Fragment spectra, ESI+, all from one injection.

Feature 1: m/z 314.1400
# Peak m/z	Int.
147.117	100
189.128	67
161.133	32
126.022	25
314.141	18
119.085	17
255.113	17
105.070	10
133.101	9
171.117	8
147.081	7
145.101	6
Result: Tentative composition C15H24NO4S+. Estimated probability 0.69. RT 3.8 min.
Assigned peaks: 105.070: C8H9+ | 119.085: C9H11+ | 126.022: C2H8NO3S+ | 133.101: C10H13+ | 145.101: C11H13+ | 147.081: C10H11O+ | 147.117: C11H15+ | 161.133: C12H17+ | 171.117: C13H15+ | 189.128: C13H17O+ | 314.141: C15H24NO4S+ precursor

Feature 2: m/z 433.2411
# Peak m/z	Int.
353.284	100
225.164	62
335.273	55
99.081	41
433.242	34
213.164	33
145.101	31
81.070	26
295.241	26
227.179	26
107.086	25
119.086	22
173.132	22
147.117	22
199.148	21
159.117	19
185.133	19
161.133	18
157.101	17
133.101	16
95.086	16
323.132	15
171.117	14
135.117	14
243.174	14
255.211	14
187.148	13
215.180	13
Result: Neutral losses: SO3 to 353.284. Formula candidates: C25H37O4S+ 0.90. Top candidate: [M+H]+ of C25H36O4S. Assuming C25H37O4S+: assigned ions: 353.284 C25H37O+, 335.273 C25H35+, 323.132 C17H23O4S+, 255.211 C19H27+, 243.174 C17H23O+, 227.179 C17H23+, 225.164 C17H21+, 215.180 C16H23+, 213.164 C16H21+, 199.148 C15H19+, 187.148 C14H19+, 185.133 C14H17+, 173.132 C13H17+, 171.117 C13H15+, 161.133 C12H17+, 159.117 C12H15+, 157.101 C12H13+, 147.117 C11H15+, 145.101 C11H13+, 135.117 C10H15+, 133.101 C10H13+, 119.086 C9H11+, 107.086 C8H11+, 99.081 C6H11O+, 95.086 C7H11+, 81.070 C6H9+. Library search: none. RT 4.5 min.

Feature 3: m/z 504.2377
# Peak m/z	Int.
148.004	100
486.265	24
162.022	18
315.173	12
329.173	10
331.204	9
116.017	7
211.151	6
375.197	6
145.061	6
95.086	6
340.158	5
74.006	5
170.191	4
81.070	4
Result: Low-mass fragments fit 145.061 C5H9N2O3+, 95.086 C7H11+. No confident formula. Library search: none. RT 4.4 min.

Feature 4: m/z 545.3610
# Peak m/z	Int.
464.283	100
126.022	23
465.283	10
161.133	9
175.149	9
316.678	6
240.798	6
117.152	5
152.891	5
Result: Tentatively CCOC1CCC2(C)C(C1)CC(O)C1C2CCC2(C)C(C(C)CCC(=O)NCCS(=O)(=O)O)CCC12 or a related isomer (C28H49NO6S, [M+NH4]+). Class: Steroids and steroid derivatives. Estimated probability 0.51. RT 4.6 min.
Assigned peaks: 126.022: C2H8NO3S+ | 161.133: C12H17+ | 175.149: C13H19+ | 464.283: C26H42NO4S+
Chance of each structure for C28H49NO6S [M+NH4]+: 38% CCOC1CCC2(C)C(C1)CC(O)C1C2CCC2(C)C(C(C)CCC(=O)NCCS(=O)(=O)O)CCC12 | 25% CCOC1CC2CC(O)CCC2(C)C2CCC3(C)C(C(C)CCC(=O)NCCS(=O)(=O)O)CCC3C12 | 8% COC1CCC2(C)C(C1)CC(OC)C1C2CCC2(C)C(C(C)CCC(=O)NCCS(=O)(=O)O)CCC12 | 29% not listed

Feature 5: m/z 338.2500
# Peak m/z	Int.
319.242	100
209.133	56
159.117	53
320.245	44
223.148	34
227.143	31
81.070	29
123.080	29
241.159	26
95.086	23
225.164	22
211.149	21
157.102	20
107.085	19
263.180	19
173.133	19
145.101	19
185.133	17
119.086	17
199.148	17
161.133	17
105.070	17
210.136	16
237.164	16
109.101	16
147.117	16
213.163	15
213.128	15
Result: Low-mass fragments fit 161.133 C12H17+, 159.117 C12H15+, 157.102 C12H13+, 147.117 C11H15+, 145.101 C11H13+, 123.080 C8H11O+, 119.086 C9H11+, 109.101 C8H13+, 107.085 C8H11+, 105.070 C8H9+, 95.086 C7H11+, 81.070 C6H9+. No confident formula. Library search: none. RT 3.8 min.

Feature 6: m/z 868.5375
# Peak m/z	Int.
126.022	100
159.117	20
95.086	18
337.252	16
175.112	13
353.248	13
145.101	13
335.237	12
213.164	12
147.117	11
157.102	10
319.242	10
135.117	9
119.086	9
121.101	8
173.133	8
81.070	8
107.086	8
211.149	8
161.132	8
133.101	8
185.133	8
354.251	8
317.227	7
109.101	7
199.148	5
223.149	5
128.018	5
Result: Low-mass fragments fit 173.133 C13H17+, 161.132 C12H17+, 159.117 C12H15+, 157.102 C12H13+, 147.117 C11H15+, 145.101 C11H13+, 135.117 C10H15+, 133.101 C10H13+, 121.101 C9H13+, 119.086 C9H11+, 109.101 C8H13+, 107.086 C8H11+, 95.086 C7H11+, 81.070 C6H9+. No confident formula. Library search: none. RT 3.9 min.

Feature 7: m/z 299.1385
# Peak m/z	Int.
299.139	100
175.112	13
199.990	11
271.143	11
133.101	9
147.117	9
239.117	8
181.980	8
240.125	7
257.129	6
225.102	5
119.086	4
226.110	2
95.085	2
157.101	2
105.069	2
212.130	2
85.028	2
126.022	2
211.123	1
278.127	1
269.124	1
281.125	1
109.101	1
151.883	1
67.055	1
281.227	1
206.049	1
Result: Tentative composition C17H19N2O3+. May be an in-source fragment. Estimated probability 0.76. RT 3.9 min.
Assigned peaks: 67.055: C5H7+ | 85.028: C4H5O2+ | 95.085: C7H11+ | 105.069: C8H9+ | 109.101: C8H13+ | 119.086: C9H11+ | 133.101: C10H13+ | 147.117: C11H15+ | 157.101: C12H13+ | 175.112: C12H15O+ | 211.123: C14H15N2+ | 225.102: C14H13N2O+ | 226.110: C14H14N2O+• | 239.117: C15H15N2O+ | 240.125: C15H16N2O+• | 257.129: C15H17N2O2+ | 271.143: C16H19N2O2+ | 299.139: C17H19N2O3+ precursor

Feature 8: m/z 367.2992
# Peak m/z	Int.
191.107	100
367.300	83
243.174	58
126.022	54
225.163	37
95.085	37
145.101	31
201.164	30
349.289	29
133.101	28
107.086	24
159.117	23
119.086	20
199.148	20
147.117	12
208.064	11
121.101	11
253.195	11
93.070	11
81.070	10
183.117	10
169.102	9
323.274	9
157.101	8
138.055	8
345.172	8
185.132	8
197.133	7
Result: Tentative composition C26H39O+. Estimated probability 0.53. RT 4.6 min.
Assigned peaks: 81.070: C6H9+ | 93.070: C7H9+ | 95.085: C7H11+ | 107.086: C8H11+ | 119.086: C9H11+ | 121.101: C9H13+ | 133.101: C10H13+ | 145.101: C11H13+ | 147.117: C11H15+ | 157.101: C12H13+ | 159.117: C12H15+ | 169.102: C13H13+ | 183.117: C14H15+ | 185.132: C14H17+ | 197.133: C15H17+ | 199.148: C15H19+ | 201.164: C15H21+ | 225.163: C17H21+ | 243.174: C17H23O+ | 253.195: C19H25+ | 323.274: C24H35+ | 349.289: C26H37+ | 367.300: C26H39O+ precursor

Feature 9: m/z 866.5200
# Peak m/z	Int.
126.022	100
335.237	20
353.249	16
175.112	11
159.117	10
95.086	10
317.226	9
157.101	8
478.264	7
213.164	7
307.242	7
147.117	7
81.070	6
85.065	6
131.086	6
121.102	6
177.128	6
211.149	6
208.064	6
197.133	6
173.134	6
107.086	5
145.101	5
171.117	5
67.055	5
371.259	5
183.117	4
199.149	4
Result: Low-mass fragments fit 159.117 C12H15+, 157.101 C12H13+, 147.117 C11H15+, 131.086 C10H11+, 121.102 C9H13+, 95.086 C7H11+, 85.065 C5H9O+, 81.070 C6H9+. No confident formula. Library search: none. RT 3.9 min.

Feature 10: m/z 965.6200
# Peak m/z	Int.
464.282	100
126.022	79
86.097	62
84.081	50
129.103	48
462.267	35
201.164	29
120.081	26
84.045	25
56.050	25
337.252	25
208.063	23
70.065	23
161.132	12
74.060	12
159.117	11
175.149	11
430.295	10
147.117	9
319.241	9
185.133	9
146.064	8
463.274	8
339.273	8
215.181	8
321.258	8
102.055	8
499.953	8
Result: Low-mass fragments fit 161.132 C12H17+, 159.117 C12H15+, 147.117 C11H15+, 129.103 C6H13N2O+, 120.081 C8H10N+, 102.055 C4H8NO2+, 86.097 C5H12N+, 84.081 C5H10N+, 84.045 C4H6NO+, 74.060 C3H8NO+, 70.065 C4H8N+, 56.050 C3H6N+. Commonly read as 120.081 (phenylalanine immonium), 86.097 (leucine or isoleucine immonium), 84.081 (lysine or pipecolate immonium), though other structures fit. No confident formula. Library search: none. RT 4.2 min.

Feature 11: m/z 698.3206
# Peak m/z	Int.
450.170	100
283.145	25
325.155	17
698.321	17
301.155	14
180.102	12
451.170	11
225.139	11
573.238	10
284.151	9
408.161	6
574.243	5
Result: C35H48N5O8S+; most likely C35H47N5O8S as [M+H]+. No structure assigned. Estimated probability 0.71. RT 3.8 min.
Assigned peaks: 180.102: C10H14NO2+ | 450.170: C21H28N3O6S+ | 573.238: C28H37N4O7S+ | 698.321: C35H48N5O8S+ precursor
Chance of each structure for C35H47N5O8S [M+H]+: 15% C=CC1=C(C)C(Cc2[nH]c(Cc3[nH]c(CC4NC(=O)C(CC)=C4C)c(C)c3CCC(=O)O)c(CCC(=O)NCCS(=O)(=O)O)c2C)NC1=O (in silico) | 85% not listed

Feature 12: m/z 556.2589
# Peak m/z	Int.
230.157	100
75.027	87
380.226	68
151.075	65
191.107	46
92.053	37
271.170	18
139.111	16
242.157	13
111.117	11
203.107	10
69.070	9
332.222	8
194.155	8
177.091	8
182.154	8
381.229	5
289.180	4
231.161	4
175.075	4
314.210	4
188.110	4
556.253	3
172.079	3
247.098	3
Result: C27H42NO9S+; most likely C27H41NO9S as [M+H]+. No structure assigned. Estimated probability 0.82. RT 4.4 min.
Assigned peaks: 69.070: C5H9+ | 75.027: C3H7S+ | 92.053: C3H10NS+ | 111.117: C8H15+ | 139.111: C9H15O+ | 151.075: C9H11O2+ | 175.075: C11H11O2+ | 177.091: C11H13O2+ | 182.154: C11H20NO+ | 191.107: C12H15O2+ | 194.155: C12H20NO+ | 203.107: C13H15O2+ | 230.157: C12H24NOS+ | 242.157: C13H24NOS+ | 271.170: C18H23O2+ | 289.180: C18H25O3+ | 332.222: C20H30NO3+ | 380.226: C21H34NO3S+ | 556.253: C27H42NO9S+ precursor
Chance of each structure for C27H41NO9S [M+H]+: 16% CSCCNC(=O)C(C)CCCC1(C)CCc2cc(OC3OC(C(=O)O)C(O)C(O)C3O)c(C)c(C)c2O1 (in silico) | 84% not listed

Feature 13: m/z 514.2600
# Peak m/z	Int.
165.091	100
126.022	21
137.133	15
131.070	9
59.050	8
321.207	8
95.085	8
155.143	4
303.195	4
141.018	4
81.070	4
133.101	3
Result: Low-mass fragments fit 137.133 C10H17+, 131.070 C6H11O3+, 95.085 C7H11+, 59.050 C3H7O+. No confident formula. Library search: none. RT 4.4 min.

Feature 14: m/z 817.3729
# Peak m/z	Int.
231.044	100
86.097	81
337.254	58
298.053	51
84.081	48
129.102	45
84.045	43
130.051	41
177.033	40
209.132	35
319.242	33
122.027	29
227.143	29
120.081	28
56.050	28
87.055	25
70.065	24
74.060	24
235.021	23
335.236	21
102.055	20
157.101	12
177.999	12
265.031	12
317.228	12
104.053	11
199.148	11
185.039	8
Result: Low-mass fragments fit 157.101 C12H13+, 130.051 C5H8NO3+, 129.102 C6H13N2O+, 120.081 C8H10N+, 102.055 C4H8NO2+, 87.055 C3H7N2O+, 86.097 C5H12N+, 84.081 C5H10N+, 84.045 C4H6NO+, 74.060 C3H8NO+, 70.065 C4H8N+, 56.050 C3H6N+. Commonly read as 120.081 (phenylalanine immonium), 86.097 (leucine or isoleucine immonium), 84.081 (lysine or pipecolate immonium), though other structures fit. No confident formula. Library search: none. RT 4.1 min.

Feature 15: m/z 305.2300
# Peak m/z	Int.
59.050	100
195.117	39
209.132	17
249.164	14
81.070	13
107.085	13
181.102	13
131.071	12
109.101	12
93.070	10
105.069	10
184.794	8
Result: Low-mass fragments fit 109.101 C8H13+, 107.085 C8H11+, 105.069 C8H9+, 93.070 C7H9+, 81.070 C6H9+, 59.050 C3H7O+. No confident formula. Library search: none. RT 4.6 min.

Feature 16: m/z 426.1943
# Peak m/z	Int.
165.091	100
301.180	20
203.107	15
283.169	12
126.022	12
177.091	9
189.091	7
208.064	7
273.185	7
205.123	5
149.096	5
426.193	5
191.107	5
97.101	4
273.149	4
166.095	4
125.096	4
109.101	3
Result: C21H32NO6S+; most likely C21H31NO6S as [M+H]+. No structure assigned. Estimated probability 0.83. RT 3.7 min.
Assigned peaks: 97.101: C7H13+ | 126.022: C2H8NO3S+ | 149.096: C10H13O+ | 165.091: C10H13O2+ | 177.091: C11H13O2+ | 189.091: C12H13O2+ | 191.107: C12H15O2+ | 203.107: C13H15O2+ | 205.123: C13H17O2+ | 208.064: C7H14NO4S+ | 273.149: C17H21O3+ | 273.185: C18H25O2+ | 283.169: C19H23O2+ | 301.180: C19H25O3+ | 426.193: C21H32NO6S+ precursor

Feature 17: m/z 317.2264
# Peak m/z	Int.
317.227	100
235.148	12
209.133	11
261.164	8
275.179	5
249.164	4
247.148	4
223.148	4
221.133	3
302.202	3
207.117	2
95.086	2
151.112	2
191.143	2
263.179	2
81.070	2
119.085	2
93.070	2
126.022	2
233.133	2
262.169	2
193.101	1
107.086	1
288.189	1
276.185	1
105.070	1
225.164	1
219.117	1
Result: Tentative composition C24H29+. Estimated probability 0.52. RT 3.7 min.
Assigned peaks: 81.070: C6H9+ | 93.070: C7H9+ | 95.086: C7H11+ | 105.070: C8H9+ | 107.086: C8H11+ | 119.085: C9H11+ | 193.101: C15H13+ | 207.117: C16H15+ | 209.133: C16H17+ | 219.117: C17H15+ | 221.133: C17H17+ | 223.148: C17H19+ | 225.164: C17H21+ | 233.133: C18H17+ | 235.148: C18H19+ | 247.148: C19H19+ | 249.164: C19H21+ | 261.164: C20H21+ | 263.179: C20H23+ | 275.179: C21H23+ | 302.202: C23H26+• | 317.227: C24H29+ precursor

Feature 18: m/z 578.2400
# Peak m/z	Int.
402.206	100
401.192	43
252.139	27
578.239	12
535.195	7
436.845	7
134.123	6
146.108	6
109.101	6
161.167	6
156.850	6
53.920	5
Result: C27H41NNaO9S+; most likely C27H41NO9S as [M+Na]+. No structure assigned. Another ion of the same compound would help confirm this. Estimated probability 0.77. RT 4.4 min.
Assigned peaks: 109.101: C8H13+ | 578.239: C27H41NNaO9S+ precursor

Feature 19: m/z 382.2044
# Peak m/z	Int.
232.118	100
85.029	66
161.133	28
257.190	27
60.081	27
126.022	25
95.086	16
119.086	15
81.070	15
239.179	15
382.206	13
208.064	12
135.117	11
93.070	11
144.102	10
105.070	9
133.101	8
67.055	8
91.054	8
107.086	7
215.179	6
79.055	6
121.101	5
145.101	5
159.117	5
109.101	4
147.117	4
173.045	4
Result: Tentative composition C20H32NO4S+. This scan alone may not settle the call. Estimated probability 0.60. RT 4.6 min.
Assigned peaks: 60.081: C3H10N+ | 67.055: C5H7+ | 79.055: C6H7+ | 81.070: C6H9+ | 85.029: C4H5O2+ | 91.054: C7H7+ | 93.070: C7H9+ | 95.086: C7H11+ | 105.070: C8H9+ | 107.086: C8H11+ | 109.101: C8H13+ | 119.086: C9H11+ | 121.101: C9H13+ | 126.022: C2H8NO3S+ | 133.101: C10H13+ | 135.117: C10H15+ | 144.102: C7H14NO2+ | 145.101: C11H13+ | 147.117: C11H15+ | 159.117: C12H15+ | 161.133: C12H17+ | 208.064: C7H14NO4S+ | 215.179: C16H23+ | 239.179: C18H23+ | 257.190: C18H25O+ | 382.206: C20H32NO4S+ precursor

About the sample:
Organism: Mus musculus
MS platform: Q Exactive
Material: gallbladder
Method: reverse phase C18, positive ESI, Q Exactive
Extract: methanol-water (1:1)
Title: ABX 3D Mouse Plates 1-16
Repository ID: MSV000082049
